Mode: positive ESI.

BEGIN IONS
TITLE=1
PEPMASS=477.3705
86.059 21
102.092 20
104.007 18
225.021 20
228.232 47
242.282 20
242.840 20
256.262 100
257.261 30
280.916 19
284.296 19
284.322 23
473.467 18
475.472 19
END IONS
Low-mass fragments fit 102.092 C5H12NO+, 86.059 C4H8NO+. Formula: undetermined. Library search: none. Eluted at 623 s.

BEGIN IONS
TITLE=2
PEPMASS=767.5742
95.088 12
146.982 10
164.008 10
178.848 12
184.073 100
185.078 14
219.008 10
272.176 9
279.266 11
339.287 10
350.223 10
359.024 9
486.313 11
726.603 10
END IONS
Ion formula probably C44H81NO7P+. The selected precursor is its M+1 isotope peak. Eluted at 472 s.

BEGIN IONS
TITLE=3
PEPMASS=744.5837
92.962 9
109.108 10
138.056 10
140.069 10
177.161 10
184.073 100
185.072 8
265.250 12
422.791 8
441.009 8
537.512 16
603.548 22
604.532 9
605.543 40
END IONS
Low-mass fragments fit 138.056 C7H8NO2+. Formula: undetermined. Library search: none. Eluted at 460 s.

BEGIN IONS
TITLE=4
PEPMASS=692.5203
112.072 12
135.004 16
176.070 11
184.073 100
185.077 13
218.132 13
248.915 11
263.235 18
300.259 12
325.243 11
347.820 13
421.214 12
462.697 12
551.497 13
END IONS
Ion formula probably C37H75NO8P+. Eluted at 526 s.
Fragment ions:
263.235 C18H31O+
176.070 C10H10NO2+

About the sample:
Sample origin: Homo sapiens
Mass spectrometer: maXis
Study design: Cross-sectional and some longitudinal sputum samples from adult patients were profiled by untargeted LC-MS/MS to relate sputum metabolome to disease severity and microbiome. Samples were extracted with ethyl acetate/methanol and with ethanol.
Preparation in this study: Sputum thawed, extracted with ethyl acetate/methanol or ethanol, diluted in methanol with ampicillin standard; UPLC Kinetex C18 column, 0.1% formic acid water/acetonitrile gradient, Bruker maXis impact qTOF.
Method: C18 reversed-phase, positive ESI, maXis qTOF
Material: sputum
Project: Cross Sectional CF Sputum Samples
MassIVE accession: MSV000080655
